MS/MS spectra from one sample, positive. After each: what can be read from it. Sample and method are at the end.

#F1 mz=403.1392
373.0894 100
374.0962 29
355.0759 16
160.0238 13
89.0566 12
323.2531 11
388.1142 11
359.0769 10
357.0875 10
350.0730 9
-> C21H23O8+; most likely C21H22O8 as [M+H]+. No structure assigned. tR 4.9 min.

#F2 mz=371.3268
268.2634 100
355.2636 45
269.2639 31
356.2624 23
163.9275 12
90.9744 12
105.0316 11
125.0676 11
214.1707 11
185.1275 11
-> Best ion formula, uncertain: C21H43N2O3+. Some main peaks are unassigned, so the spectrum may be mixed. tR 5.3 min.

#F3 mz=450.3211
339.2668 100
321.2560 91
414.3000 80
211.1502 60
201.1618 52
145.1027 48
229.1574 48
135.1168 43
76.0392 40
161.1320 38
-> Composition C26H44NO5+; not identified further. tR 5.1 min.

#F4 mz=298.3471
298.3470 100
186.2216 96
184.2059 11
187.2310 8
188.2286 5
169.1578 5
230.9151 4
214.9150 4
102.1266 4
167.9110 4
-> Composition C20H44N+; not identified further. This scan alone may not settle the call. tR 5.8 min.
Peak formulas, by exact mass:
184.2059 = C12H26N+ loss of C8H18
186.2216 = C12H28N+ loss of C8H16
298.3470 = C20H44N+ (precursor)

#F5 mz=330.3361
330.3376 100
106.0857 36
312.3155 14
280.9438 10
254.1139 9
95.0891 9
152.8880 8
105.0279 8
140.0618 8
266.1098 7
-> Best ion formula, uncertain: C20H44NO2+. tR 5.8 min.

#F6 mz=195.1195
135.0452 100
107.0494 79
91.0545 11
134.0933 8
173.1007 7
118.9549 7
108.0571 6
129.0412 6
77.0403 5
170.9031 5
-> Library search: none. Formula: undetermined. Fragments with one fitting formula: 91.0545 C7H7+. tR 4.7 min.

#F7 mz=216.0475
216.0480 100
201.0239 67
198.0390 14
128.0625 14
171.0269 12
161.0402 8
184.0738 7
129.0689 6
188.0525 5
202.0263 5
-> C12H10NOS+; most likely C12H9NOS as [M+H]+. No structure assigned. This scan alone may not settle the call. tR 4.3 min.
Peak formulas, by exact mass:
128.0625 = C10H8+•
171.0269 = C11H7S+ loss of CH3NO
188.0525 = C11H10NS+ loss of CO
201.0239 = C11H7NOS+•
216.0480 = C12H10NOS+ (precursor)

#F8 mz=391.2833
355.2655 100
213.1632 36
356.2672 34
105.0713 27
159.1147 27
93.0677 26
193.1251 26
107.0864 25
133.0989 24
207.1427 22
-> Best ion formula, uncertain: C24H39O4+. tR 4.8 min.

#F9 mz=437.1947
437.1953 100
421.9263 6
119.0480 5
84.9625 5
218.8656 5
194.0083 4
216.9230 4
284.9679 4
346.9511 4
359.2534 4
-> Best ion formula, uncertain: C24H30NaO6+. This scan alone may not settle the call. tR 5.5 min.

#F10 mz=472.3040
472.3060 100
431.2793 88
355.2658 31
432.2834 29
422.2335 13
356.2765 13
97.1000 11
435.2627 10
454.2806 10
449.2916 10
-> [M+Na]+ of C26H43NO5; a weak lead is glycodeoxycholic acid, CC(CCC(=O)NCC(=O)O)C1CCC2C3CCC4CC(O)CCC4(C)C3CC(O)C12C or something close to it. This scan alone may not settle the call. tR 5.0 min.
Peak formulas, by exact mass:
356.2765 = C18H39NNaO4+ loss of C8H4O
431.2793 = C26H39O5+ loss of H4NNa
472.3060 = C26H43NNaO5+ (precursor)
Structure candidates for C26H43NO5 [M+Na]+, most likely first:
glycodeoxycholic acid, CC(CCC(=O)NCC(=O)O)C1CCC2C3CCC4CC(O)CCC4(C)C3CC(O)C12C (0.23)
CC(CCC(=O)O)C1CCC2C3CCC4CC(OC(=O)CN)CCC4(C)C3CC(O)C12C (0.05)
something else (0.72)

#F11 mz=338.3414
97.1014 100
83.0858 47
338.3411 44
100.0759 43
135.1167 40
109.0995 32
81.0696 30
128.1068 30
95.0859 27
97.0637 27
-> C22H44NO+; most likely C22H43NO as [M+H]+. No structure assigned. Class: Fatty Acyls. tR 6.4 min.
Peak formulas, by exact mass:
81.0696 = C6H9+
83.0858 = C6H11+
95.0859 = C7H11+
97.1014 = C7H13+
100.0759 = C5H10NO+
128.1068 = C7H14NO+
135.1167 = C10H15+
338.3411 = C22H44NO+ (precursor)

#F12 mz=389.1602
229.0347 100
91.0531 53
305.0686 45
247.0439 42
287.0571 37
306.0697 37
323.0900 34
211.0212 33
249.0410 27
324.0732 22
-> Tentatively Devimistat, O=C(O)CCCCC(CCSCc1ccccc1)SCc1ccccc1 (C22H28O2S2, [M+H]+). tR 6.3 min.

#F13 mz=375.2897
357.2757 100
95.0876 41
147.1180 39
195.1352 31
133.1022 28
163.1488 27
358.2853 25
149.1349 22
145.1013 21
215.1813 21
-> Composition C24H39O3+; not identified further. tR 5.8 min.

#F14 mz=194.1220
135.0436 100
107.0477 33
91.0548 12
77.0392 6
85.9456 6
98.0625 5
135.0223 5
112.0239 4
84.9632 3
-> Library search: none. Formula: undetermined. tR 4.7 min.

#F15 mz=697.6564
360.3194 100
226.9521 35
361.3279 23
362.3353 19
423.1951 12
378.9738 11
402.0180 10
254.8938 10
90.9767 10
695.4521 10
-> Best ion formula, uncertain: C44H86N2NaO2+. This scan alone may not settle the call. Some main peaks are unassigned, so the spectrum may be mixed. tR 6.4 min.

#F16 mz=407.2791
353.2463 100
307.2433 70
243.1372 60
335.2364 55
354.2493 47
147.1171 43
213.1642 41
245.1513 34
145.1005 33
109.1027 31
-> Likely 3-alpha-7-beta-12-keto, CC(CCC(=O)O)C1CCC2C3C(O)CC4CC(O)CCC4(C)C3CC(=O)C12C (C24H38O5, [M+H]+). tR 4.5 min.

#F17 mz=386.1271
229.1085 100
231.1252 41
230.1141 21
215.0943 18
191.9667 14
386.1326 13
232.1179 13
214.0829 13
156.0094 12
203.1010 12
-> Best ion formula, uncertain: C18H20N5O3S+. tR 5.0 min.
Peak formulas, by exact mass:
156.0094 = C4H4N4OS+•
215.0943 = C13H13NO2+•
229.1085 = C12H13N4O+ loss of C6H7NO2S
231.1252 = C14H17NO2+•
386.1326 = C18H20N5O3S+ (precursor)

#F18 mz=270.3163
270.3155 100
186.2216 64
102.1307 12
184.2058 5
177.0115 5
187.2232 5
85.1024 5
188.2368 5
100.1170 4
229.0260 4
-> Composition C18H40N+; not identified further. Class: Organonitrogen compounds. This scan alone may not settle the call. tR 5.2 min.
Peak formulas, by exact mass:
184.2058 = C12H26N+ loss of C6H14
186.2216 = C12H28N+ loss of C6H12
270.3155 = C18H40N+ (precursor)

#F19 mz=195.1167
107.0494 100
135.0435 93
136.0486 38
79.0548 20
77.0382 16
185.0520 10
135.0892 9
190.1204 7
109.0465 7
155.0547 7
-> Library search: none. Formula: undetermined. Fragments with one fitting formula: 79.0548 C6H7+, 77.0382 C6H5+. tR 5.3 min.

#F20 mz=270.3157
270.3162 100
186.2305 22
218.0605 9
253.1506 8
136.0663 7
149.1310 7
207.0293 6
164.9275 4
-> Best ion formula, uncertain: C18H40N+. tR 6.3 min.

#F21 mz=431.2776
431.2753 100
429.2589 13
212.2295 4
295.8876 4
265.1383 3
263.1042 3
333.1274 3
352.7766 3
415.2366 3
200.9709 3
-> Composition C24H40NaO5+; not identified further. This scan alone may not settle the call. tR 4.8 min.

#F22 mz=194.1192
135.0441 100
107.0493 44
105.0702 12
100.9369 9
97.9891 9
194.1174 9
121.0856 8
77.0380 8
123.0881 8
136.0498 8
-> Best ion formula, uncertain: C11H16NO2+. tR 6.1 min.
Peak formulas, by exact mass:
77.0380 = C6H5+ loss of C5H11NO2
105.0702 = C8H9+ loss of C3H7NO2
107.0493 = C7H7O+ loss of C4H9NO
135.0441 = C8H7O2+ loss of C3H9N
194.1174 = C11H16NO2+ (precursor)

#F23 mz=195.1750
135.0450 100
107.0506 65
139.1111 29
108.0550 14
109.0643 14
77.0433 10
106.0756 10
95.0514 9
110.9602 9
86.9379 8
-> Composition C13H23O+; not identified further. This scan alone may not settle the call. tR 6.2 min.

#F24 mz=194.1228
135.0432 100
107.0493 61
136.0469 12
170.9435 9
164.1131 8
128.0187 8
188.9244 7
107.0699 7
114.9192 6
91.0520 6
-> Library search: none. Formula: undetermined. tR 5.3 min.

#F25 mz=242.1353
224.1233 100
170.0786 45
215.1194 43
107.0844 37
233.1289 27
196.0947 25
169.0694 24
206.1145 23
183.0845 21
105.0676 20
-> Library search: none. Formula: undetermined. Losses from the precursor: 2 H2O to 206.1145, C2H6O to 196.0947. tR 4.9 min.

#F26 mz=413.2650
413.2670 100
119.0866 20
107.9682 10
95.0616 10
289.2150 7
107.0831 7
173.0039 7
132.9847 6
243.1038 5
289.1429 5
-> Best ion formula, uncertain: C24H38NaO4+. This scan alone may not settle the call. tR 5.7 min.

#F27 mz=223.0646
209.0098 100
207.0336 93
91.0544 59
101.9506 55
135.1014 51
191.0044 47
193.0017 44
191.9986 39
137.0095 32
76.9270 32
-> Best ion formula, uncertain: C9H19S3+. This scan alone may not settle the call. Some main peaks are unassigned, so the spectrum may be mixed. tR 4.5 min.

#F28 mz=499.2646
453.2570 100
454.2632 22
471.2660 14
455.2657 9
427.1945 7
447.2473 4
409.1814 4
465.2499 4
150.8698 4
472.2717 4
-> Best ion formula, uncertain: C27H40NaO7+. This scan alone may not settle the call. tR 4.9 min.

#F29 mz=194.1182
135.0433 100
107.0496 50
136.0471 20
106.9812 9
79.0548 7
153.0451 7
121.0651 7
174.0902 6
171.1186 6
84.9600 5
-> Composition C11H16NO2+; not identified further. This scan alone may not settle the call. tR 5.0 min.
Peak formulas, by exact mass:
79.0548 = C6H7+ loss of C5H9NO2
107.0496 = C7H7O+ loss of C4H9NO
121.0651 = C8H9O+ loss of C3H7NO
135.0433 = C8H7O2+ loss of C3H9N

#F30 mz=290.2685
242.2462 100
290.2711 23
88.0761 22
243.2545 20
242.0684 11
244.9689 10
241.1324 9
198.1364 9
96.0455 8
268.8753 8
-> Composition C16H36NO3+; not identified further. This scan alone may not settle the call. tR 4.5 min.

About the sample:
Source: Cutibacterium acnes
Mass spectrometer: maXis
Time: 72 h anaerobic incubation
Extract: methanol
Medium: fecal culture medium with bile salts
Material: bacterial culture
Method: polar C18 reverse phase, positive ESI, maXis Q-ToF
Strain: Propionibacterium acnes HL001PA1
Title: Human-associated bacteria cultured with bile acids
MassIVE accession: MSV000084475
